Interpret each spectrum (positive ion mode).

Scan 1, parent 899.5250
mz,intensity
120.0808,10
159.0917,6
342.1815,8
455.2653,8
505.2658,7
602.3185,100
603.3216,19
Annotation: Low-mass fragments fit 159.0917 C10H11N2+. No confident formula. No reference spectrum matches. Eluted at 243 s.

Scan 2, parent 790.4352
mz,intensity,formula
173.1286,8,C8H17N2O2+
201.1234,10,C9H17N2O3+
213.0870,78,C9H13N2O4+
213.1598,6,C11H21N2O2+
230.1132,5,C9H16N3O4+
298.1764,20,C14H24N3O4+
326.1712,100,C15H24N3O5+
327.1747,8,
395.1927,29,
397.2445,29,
413.2029,9,
425.2395,40,
480.2820,12,
498.2924,11,
508.2767,19,
526.2863,13,C24H40N5O8+
590.3179,19,C29H44N5O8+
607.3431,8,
Annotation: Best ion formula, uncertain: C38H60N7O11+. Eluted at 245 s.

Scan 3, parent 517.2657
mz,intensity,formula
110.0713,5,C5H8N3+
120.0808,12,
129.1023,8,
136.0757,4,
183.1129,24,C9H15N2O2+
185.0922,5,C8H13N2O3+
211.1078,15,C10H15N2O3+
213.0870,4,C9H13N2O4+
227.1391,7,C11H19N2O3+
239.1028,100,C11H15N2O4+
240.1086,4,
255.1341,5,C12H19N2O4+
279.1341,5,C14H19N2O4+
352.1872,16,C17H26N3O5+
Annotation: Best ion formula, uncertain: C26H37N4O7+. Eluted at 200 s.
Chance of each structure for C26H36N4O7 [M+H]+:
CC(C)CC(NC(=O)C1CC(O)CN1C(=O)C1CCCN1C=O)C(=O)NC(Cc1ccccc1)C(=O)O (in silico), p=0.07
CCC(C)C(NC(=O)C1CC(O)CN1C(=O)C1CCCN1C=O)C(=O)NC(Cc1ccccc1)C(=O)O (in silico), p=0.04
other, p=0.89

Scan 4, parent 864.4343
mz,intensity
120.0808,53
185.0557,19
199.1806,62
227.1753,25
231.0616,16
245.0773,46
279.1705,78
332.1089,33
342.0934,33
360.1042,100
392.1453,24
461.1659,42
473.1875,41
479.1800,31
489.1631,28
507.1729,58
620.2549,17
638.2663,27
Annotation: No confident formula. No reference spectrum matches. Eluted at 217 s.

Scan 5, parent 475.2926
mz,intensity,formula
116.0707,12,C5H10NO2+
120.0808,29,
129.1023,13,
169.1336,55,C9H17N2O+
183.1493,62,C10H19N2O+
197.1285,84,C10H17N2O2+
211.1442,100,C11H19N2O2+
217.1337,18,C13H17N2O+
229.1547,26,C11H21N2O3+
245.1284,13,C14H17N2O2+
247.1443,16,C14H19N2O2+
263.1392,15,C14H19N2O3+
265.1548,20,C14H21N2O3+
310.2124,25,C16H28N3O3+
362.2075,52,C19H28N3O4+
376.2231,18,C20H30N3O4+
378.2008,12,
475.2920,27,C25H39N4O5+ (precursor)
Annotation: Best ion formula, uncertain: C25H39N4O5+. Eluted at 206 s.

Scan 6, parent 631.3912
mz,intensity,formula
102.0551,5,C4H8NO2+
118.0863,29,C5H12NO2+
185.0923,9,C8H13N2O3+
201.1233,6,C9H17N2O3+
203.1025,4,C8H15N2O4+
213.0871,11,C9H13N2O4+
219.1340,26,C9H19N2O4+
231.0976,8,C9H15N2O5+
256.2271,100,C15H30NO2+
257.2306,9,
266.1500,7,C13H20N3O3+
284.2220,75,C16H30NO3+
285.2255,8,
294.1447,4,C14H20N3O4+
312.1556,20,C14H22N3O5+
330.1658,12,C14H24N3O6+
413.2641,5,C21H37N2O6+
Annotation: Best ion formula, uncertain: C30H55N4O10+. Eluted at 338 s.

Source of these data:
Source: Pseudomonas sp. OV546
Instrument: Q Exactive
This injection: method: C18 reverse phase, positive mode, Q Exactive; strain: Pseudomonas sp. OV546; medium: R2A; material: culture supernatant; extract: methanol-water (1:1)
Title: Populus trees 153 microbial isolates
